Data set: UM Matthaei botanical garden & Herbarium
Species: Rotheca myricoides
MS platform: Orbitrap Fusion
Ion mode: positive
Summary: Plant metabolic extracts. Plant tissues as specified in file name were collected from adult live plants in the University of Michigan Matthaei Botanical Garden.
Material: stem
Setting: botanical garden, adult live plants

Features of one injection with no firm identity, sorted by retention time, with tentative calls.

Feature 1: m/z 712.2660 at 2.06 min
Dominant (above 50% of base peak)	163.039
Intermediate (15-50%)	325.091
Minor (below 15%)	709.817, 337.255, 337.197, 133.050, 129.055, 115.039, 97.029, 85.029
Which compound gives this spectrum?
By mass alone: 129.055 C6H9O3+, 97.029 C5H5O2+. Formula candidates: C37H43N3NaO8S+, score 0.24. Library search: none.

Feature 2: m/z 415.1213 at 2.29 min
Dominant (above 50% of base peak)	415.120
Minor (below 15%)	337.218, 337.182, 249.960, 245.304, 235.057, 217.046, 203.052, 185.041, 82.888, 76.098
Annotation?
Ion formula probably C16H24NaO11+.

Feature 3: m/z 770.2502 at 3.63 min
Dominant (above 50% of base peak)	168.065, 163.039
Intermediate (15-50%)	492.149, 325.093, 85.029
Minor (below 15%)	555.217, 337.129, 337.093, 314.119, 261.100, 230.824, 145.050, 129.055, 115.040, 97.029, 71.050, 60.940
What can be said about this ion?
Likely formula C34H43NO19 ([M+H]+, ion C34H44NO19+).
Peaks: 71.050 C4H7O+; 85.029 C4H5O2+; 97.029 C5H5O2+; 115.040 C5H7O3+; 129.055 C6H9O3+; 145.050 C6H9O4+; 163.039 C9H7O3+; 168.065 C8H10NO3+; 325.093 C15H17O8+; 337.093 C16H17O8+; 337.129 C17H21O7+; 492.149 C23H26NO11+

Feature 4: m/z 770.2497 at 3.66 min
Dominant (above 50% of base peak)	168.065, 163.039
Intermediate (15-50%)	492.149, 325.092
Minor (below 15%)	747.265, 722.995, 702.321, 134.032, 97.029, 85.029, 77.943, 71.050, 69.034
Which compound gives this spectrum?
Likely formula C34H43NO19 ([M+H]+, ion C34H44NO19+).
Peaks: 69.034 C4H5O+; 71.050 C4H7O+; 85.029 C4H5O2+; 97.029 C5H5O2+; 163.039 C9H7O3+; 168.065 C8H10NO3+; 325.092 C15H17O8+; 492.149 C23H26NO11+

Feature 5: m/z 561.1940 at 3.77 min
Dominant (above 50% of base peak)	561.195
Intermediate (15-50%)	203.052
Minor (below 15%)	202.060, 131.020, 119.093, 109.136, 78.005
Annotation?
Ion formula probably C26H34NaO12+.
Chance of each structure for C26H34O12 [M+Na]+: 12% Tanegoside (Not validated), COc1cc(C2OCC(C(OC3OC(CO)C(O)C(O)C3O)c3ccc(O)c(OC)c3)C2CO)ccc1O; 88% none of these
Peaks: 202.060 C10H11NaO3+•; 203.052 C6H12NaO6+; 561.195 precursor

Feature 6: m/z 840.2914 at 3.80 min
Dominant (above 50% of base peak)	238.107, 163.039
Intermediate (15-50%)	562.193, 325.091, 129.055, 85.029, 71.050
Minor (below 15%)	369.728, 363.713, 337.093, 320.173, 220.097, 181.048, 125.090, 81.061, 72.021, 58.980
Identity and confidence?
By mass alone: 129.055 C6H9O3+, 85.029 C4H5O2+. No formula scored well. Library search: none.

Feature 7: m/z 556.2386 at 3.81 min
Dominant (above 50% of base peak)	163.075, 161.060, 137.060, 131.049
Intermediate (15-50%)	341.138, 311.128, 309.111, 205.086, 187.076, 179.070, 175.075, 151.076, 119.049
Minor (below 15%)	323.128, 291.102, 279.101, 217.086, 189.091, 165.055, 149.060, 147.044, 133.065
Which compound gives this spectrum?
[M+NH4]+ of C26H34O12; a weak lead is COc1cc(C(OC2OC(CO)C(O)C(O)C2O)C(CO)Oc2ccc(C=CCO)cc2OC)ccc1O or something close to it.
Chance of each structure for C26H34O12 [M+NH4]+: 30% Citrusin A, COc1cc(C=CCO)ccc1OC(CO)C(O)c1ccc(OC2OC(CO)C(O)C(O)C2O)c(OC)c1; 13% COc1ccc(C(OC2OC(CO)C(O)C(O)C2O)C(CO)Oc2ccc(C=CCO)cc2OC)cc1O; 11% COc1cc(C(OC2OC(CO)C(O)C(O)C2O)C(CO)Oc2ccc(C=CCO)cc2OC)ccc1O; 7% COc1cc(C(O)C(CO)Oc2ccc(C=CCOC3OC(CO)C(O)C(O)C3O)cc2OC)ccc1O; 7% COc1cc(C(O)C(COC2OC(CO)C(O)C(O)C2O)Oc2ccc(C=CCO)cc2OC)ccc1O; 32% none of these
Peaks: 119.049 C8H7O+; 131.049 C9H7O+; 133.065 C9H9O+; 137.060 C8H9O2+; 147.044 C9H7O2+; 149.060 C9H9O2+; 151.076 C9H11O2+; 161.060 C10H9O2+; 163.075 C10H11O2+; 165.055 C9H9O3+; 175.075 C11H11O2+; 179.070 C10H11O3+; 187.076 C12H11O2+; 189.091 C12H13O2+; 205.086 C12H13O3+; 217.086 C13H13O3+; 279.101 C18H15O3+; 291.102 C19H15O3+

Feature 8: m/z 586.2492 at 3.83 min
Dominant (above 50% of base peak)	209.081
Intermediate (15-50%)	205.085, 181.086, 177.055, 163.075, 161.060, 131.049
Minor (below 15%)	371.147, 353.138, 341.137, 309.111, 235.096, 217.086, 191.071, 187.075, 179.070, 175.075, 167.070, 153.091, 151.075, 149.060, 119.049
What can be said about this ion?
[M+NH4]+ of C27H36O13; a weak lead is COc1cc(C=CCO)ccc1OC(CO)C(OC1OC(CO)C(O)C(O)C1O)c1cc(OC)c(O)c(OC)c1 or something close to it.
Chance of each structure for C27H36O13 [M+NH4]+: 15% COc1cc(C=CCO)ccc1OC(CO)C(OC1OC(CO)C(O)C(O)C1O)c1cc(OC)c(O)c(OC)c1; 7% COc1cc(C=CCO)ccc1OC(CO)C(O)c1cc(OC)c(OC2OC(CO)C(O)C(O)C2O)c(OC)c1; 4% Guaiacylglycerol beta-sinapyl ether 7-O-glucoside, COc1cc(C(OC2OC(CO)C(O)C(O)C2O)C(CO)Oc2c(OC)cc(C=CCO)cc2OC)ccc1O; 3% Citrusin B, COc1cc(C(O)C(CO)Oc2c(OC)cc(C=CCO)cc2OC)ccc1OC1OC(CO)C(O)C(O)C1O; 71% none of these
Peaks: 131.049 C9H7O+; 149.060 C9H9O2+; 151.075 C9H11O2+; 153.091 C9H13O2+; 161.060 C10H9O2+; 163.075 C10H11O2+; 167.070 C9H11O3+; 177.055 C10H9O3+; 179.070 C10H11O3+; 181.086 C10H13O3+; 187.075 C12H11O2+; 191.071 C11H11O3+; 205.085 C12H13O3+; 209.081 C11H13O4+; 217.086 C13H13O3+; 235.096 C13H15O4+

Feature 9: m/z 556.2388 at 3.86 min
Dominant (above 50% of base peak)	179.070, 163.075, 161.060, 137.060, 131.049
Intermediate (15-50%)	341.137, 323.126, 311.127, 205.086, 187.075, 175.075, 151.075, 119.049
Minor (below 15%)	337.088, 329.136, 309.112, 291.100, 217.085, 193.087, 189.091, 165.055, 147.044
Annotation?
[M+NH4]+ of C26H34O12; a weak lead is COc1cc(C(OC2OC(CO)C(O)C(O)C2O)C(CO)Oc2ccc(C=CCO)cc2OC)ccc1O or something close to it.
Chance of each structure for C26H34O12 [M+NH4]+: 30% Citrusin A, COc1cc(C=CCO)ccc1OC(CO)C(O)c1ccc(OC2OC(CO)C(O)C(O)C2O)c(OC)c1; 13% COc1ccc(C(OC2OC(CO)C(O)C(O)C2O)C(CO)Oc2ccc(C=CCO)cc2OC)cc1O; 11% COc1cc(C(OC2OC(CO)C(O)C(O)C2O)C(CO)Oc2ccc(C=CCO)cc2OC)ccc1O; 7% COc1cc(C(O)C(CO)Oc2ccc(C=CCOC3OC(CO)C(O)C(O)C3O)cc2OC)ccc1O; 7% COc1cc(C(O)C(COC2OC(CO)C(O)C(O)C2O)Oc2ccc(C=CCO)cc2OC)ccc1O; 32% none of these
Peaks: 119.049 C8H7O+; 131.049 C9H7O+; 137.060 C8H9O2+; 147.044 C9H7O2+; 151.075 C9H11O2+; 161.060 C10H9O2+; 163.075 C10H11O2+; 165.055 C9H9O3+; 175.075 C11H11O2+; 179.070 C10H11O3+; 187.075 C12H11O2+; 189.091 C12H13O2+; 193.087 C11H13O3+; 205.086 C12H13O3+; 217.085 C13H13O3+

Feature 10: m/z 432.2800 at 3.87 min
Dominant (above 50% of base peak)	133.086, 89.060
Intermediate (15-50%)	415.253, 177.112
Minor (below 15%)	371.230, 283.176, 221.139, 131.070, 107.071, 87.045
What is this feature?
[M+NH4]+ of C18H38O10, probably Nonaethylene glycol, OCCOCCOCCOCCOCCOCCOCCOCCOCCO. Likely class: Organooxygen compounds.
Chance of each structure for C18H38O10 [M+NH4]+: 88% Nonaethylene glycol, OCCOCCOCCOCCOCCOCCOCCOCCOCCO; 12% none of these
Peaks: 87.045 C4H7O2+; 89.060 C4H9O2+ (piece *CCOCCO); 133.086 C6H13O3+ (piece *CCOCCOCCO); 177.112 C8H17O4+ (piece *CCOCCOCCOCCO); 221.139 C10H21O5+ (piece *CCOCCOCCOCCOCCO); 415.253 C18H39O10+ (NH3 lost)

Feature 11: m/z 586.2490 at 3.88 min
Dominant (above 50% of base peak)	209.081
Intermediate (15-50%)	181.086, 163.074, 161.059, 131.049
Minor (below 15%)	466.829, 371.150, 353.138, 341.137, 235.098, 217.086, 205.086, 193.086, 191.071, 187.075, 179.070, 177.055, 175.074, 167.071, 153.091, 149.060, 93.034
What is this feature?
[M+NH4]+ of C27H36O13; a weak lead is Citrusin B, COc1cc(C(O)C(CO)Oc2c(OC)cc(C=CCO)cc2OC)ccc1OC1OC(CO)C(O)C(O)C1O or something close to it.
Chance of each structure for C27H36O13 [M+NH4]+: 24% Citrusin B, COc1cc(C(O)C(CO)Oc2c(OC)cc(C=CCO)cc2OC)ccc1OC1OC(CO)C(O)C(O)C1O; 16% COc1cc(C=CCO)ccc1OC(CO)C(OC1OC(CO)C(O)C(O)C1O)c1cc(OC)c(O)c(OC)c1; 11% Guaiacylglycerol beta-sinapyl ether 7-O-glucoside, COc1cc(C(OC2OC(CO)C(O)C(O)C2O)C(CO)Oc2c(OC)cc(C=CCO)cc2OC)ccc1O; 4% COc1cc(C(O)C(COC2OC(CO)C(O)C(O)C2O)Oc2c(OC)cc(C=CCO)cc2OC)ccc1O; 45% none of these
Peaks: 93.034 C6H5O+; 131.049 C9H7O+; 149.060 C9H9O2+; 153.091 C9H13O2+; 161.059 C10H9O2+; 163.074 C10H11O2+; 167.071 C9H11O3+; 175.074 C11H11O2+; 177.055 C10H9O3+; 179.070 C10H11O3+; 181.086 C10H13O3+; 187.075 C12H11O2+; 191.071 C11H11O3+; 193.086 C11H13O3+; 205.086 C12H13O3+; 209.081 C11H13O4+; 217.086 C13H13O3+

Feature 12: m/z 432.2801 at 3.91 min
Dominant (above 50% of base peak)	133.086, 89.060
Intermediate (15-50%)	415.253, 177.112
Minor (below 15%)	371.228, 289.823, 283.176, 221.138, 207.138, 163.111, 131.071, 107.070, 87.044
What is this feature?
[M+NH4]+ of C18H38O10, probably Nonaethylene glycol, OCCOCCOCCOCCOCCOCCOCCOCCOCCO. Likely class: Organooxygen compounds.
Chance of each structure for C18H38O10 [M+NH4]+: 88% Nonaethylene glycol, OCCOCCOCCOCCOCCOCCOCCOCCOCCO; 12% none of these
Peaks: 87.044 C4H7O2+; 89.060 C4H9O2+ (piece *CCOCCO); 131.071 C6H11O3+; 133.086 C6H13O3+ (piece *CCOCCOCCO); 177.112 C8H17O4+ (piece *CCOCCOCCOCCO); 207.138 C13H19O2+; 415.253 C18H39O10+ (NH3 lost)

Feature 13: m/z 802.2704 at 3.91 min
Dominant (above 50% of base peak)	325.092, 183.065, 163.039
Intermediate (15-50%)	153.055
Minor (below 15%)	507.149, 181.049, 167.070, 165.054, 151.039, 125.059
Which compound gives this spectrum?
By mass alone: 167.070 C9H11O3+, 153.055 C8H9O3+. No formula scored well. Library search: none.

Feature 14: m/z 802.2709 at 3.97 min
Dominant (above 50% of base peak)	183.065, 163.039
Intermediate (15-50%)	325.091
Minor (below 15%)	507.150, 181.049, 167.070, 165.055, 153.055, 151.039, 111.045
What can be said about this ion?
By mass alone: 167.070 C9H11O3+, 153.055 C8H9O3+. No formula scored well. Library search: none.

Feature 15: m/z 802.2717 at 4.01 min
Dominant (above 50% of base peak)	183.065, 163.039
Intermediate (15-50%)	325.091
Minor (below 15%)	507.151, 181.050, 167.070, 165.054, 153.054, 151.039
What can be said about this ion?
By mass alone: 167.070 C9H11O3+, 153.054 C8H9O3+, 151.039 C8H7O3+. No formula scored well. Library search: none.

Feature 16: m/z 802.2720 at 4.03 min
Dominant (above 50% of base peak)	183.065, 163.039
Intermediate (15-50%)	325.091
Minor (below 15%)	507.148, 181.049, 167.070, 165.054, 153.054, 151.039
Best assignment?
By mass alone: 153.054 C8H9O3+, 151.039 C8H7O3+. No formula scored well. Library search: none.

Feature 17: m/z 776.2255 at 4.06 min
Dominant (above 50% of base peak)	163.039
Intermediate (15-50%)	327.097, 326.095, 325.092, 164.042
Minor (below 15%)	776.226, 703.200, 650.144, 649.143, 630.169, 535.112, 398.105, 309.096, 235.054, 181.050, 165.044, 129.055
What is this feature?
Ion formula probably C32H42NO21+. Another ion of the same compound would help confirm this.
Peaks: 129.055 C6H9O3+; 163.039 C9H7O3+; 325.092 C15H17O8+; 776.226 precursor

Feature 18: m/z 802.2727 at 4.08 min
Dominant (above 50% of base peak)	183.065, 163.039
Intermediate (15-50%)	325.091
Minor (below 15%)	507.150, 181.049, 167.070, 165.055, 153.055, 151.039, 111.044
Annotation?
Ion formula probably C33H49NNaO20+. Another ion of the same compound would help confirm this.
Peaks: 151.039 C8H7O3+; 153.055 C8H9O3+; 163.039 C9H7O3+; 167.070 C9H11O3+; 183.065 C9H11O4+; 325.091 C15H17O8+

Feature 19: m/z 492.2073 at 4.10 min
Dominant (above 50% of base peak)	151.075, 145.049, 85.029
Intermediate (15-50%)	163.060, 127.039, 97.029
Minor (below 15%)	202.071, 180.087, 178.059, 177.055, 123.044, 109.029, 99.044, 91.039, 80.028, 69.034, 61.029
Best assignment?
[M+NH4]+ of C21H30O12; probably C=CCc1ccc(OC2OC(COC3OC(CO)C(O)C(O)C3O)C(O)C(O)C2O)c(O)c1 or a near isomer.
Peaks: 69.034 C4H5O+; 85.029 C4H5O2+; 91.039 C3H7O3+; 97.029 C5H5O2+; 109.029 C6H5O2+; 123.044 C7H7O2+; 127.039 C6H7O3+; 145.049 C6H9O4+; 151.075 C9H11O2+; 163.060 C6H11O5+

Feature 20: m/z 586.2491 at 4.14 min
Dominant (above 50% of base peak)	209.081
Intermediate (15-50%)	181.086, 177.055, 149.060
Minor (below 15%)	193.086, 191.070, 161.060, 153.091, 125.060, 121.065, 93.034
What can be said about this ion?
[M+NH4]+ of C27H36O13; a weak lead is Citrusin B, COc1cc(C(O)C(CO)Oc2c(OC)cc(C=CCO)cc2OC)ccc1OC1OC(CO)C(O)C(O)C1O or something close to it.
Chance of each structure for C27H36O13 [M+NH4]+: 30% Citrusin B, COc1cc(C(O)C(CO)Oc2c(OC)cc(C=CCO)cc2OC)ccc1OC1OC(CO)C(O)C(O)C1O; 11% Guaiacylglycerol beta-sinapyl ether 7-O-glucoside, COc1cc(C(OC2OC(CO)C(O)C(O)C2O)C(CO)Oc2c(OC)cc(C=CCO)cc2OC)ccc1O; 3% COc1cc(C(O)C(CO)Oc2c(OC)cc(C=CCOC3OC(CO)C(O)C(O)C3O)cc2OC)ccc1O; 56% none of these
Peaks: 93.034 C6H5O+; 149.060 C9H9O2+; 153.091 C9H13O2+; 161.060 C10H9O2+; 177.055 C10H9O3+; 181.086 C10H13O3+; 191.070 C11H11O3+; 193.086 C11H13O3+; 209.081 C11H13O4+

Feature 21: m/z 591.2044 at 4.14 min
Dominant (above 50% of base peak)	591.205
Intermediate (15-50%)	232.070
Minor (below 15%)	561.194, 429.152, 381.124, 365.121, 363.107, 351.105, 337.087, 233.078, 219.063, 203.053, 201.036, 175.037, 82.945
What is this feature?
[M+Na]+ of C27H36O13; a weak lead is Citrusin B, COc1cc(C(O)C(CO)Oc2c(OC)cc(C=CCO)cc2OC)ccc1OC1OC(CO)C(O)C(O)C1O or something close to it. Likely class: Lignan glycosides.
Chance of each structure for C27H36O13 [M+Na]+: 60% Citrusin B, COc1cc(C(O)C(CO)Oc2c(OC)cc(C=CCO)cc2OC)ccc1OC1OC(CO)C(O)C(O)C1O; 40% none of these
Peaks: 175.037 C8H8NaO3+; 203.053 C6H12NaO6+; 219.063 C10H12NaO4+; 232.070 C11H13NaO4+•; 351.105 C15H20NaO8+; 363.107 C18H19O8+; 365.121 C16H22NaO8+; 429.152 C21H26NaO8+ (C6H10O5 lost); 561.194 C26H34NaO12+ (CH2O lost); 591.205 precursor

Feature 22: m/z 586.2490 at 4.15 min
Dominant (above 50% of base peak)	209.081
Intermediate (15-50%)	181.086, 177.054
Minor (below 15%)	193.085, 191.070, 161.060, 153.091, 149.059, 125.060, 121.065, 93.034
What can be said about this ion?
[M+NH4]+ of C27H36O13; a weak lead is Citrusin B, COc1cc(C(O)C(CO)Oc2c(OC)cc(C=CCO)cc2OC)ccc1OC1OC(CO)C(O)C(O)C1O or something close to it.
Chance of each structure for C27H36O13 [M+NH4]+: 30% Citrusin B, COc1cc(C(O)C(CO)Oc2c(OC)cc(C=CCO)cc2OC)ccc1OC1OC(CO)C(O)C(O)C1O; 11% Guaiacylglycerol beta-sinapyl ether 7-O-glucoside, COc1cc(C(OC2OC(CO)C(O)C(O)C2O)C(CO)Oc2c(OC)cc(C=CCO)cc2OC)ccc1O; 3% COc1cc(C(O)C(CO)Oc2c(OC)cc(C=CCOC3OC(CO)C(O)C(O)C3O)cc2OC)ccc1O; 56% none of these
Peaks: 93.034 C6H5O+; 149.059 C9H9O2+; 153.091 C9H13O2+; 161.060 C10H9O2+; 177.054 C10H9O3+; 181.086 C10H13O3+; 191.070 C11H11O3+; 193.085 C11H13O3+; 209.081 C11H13O4+
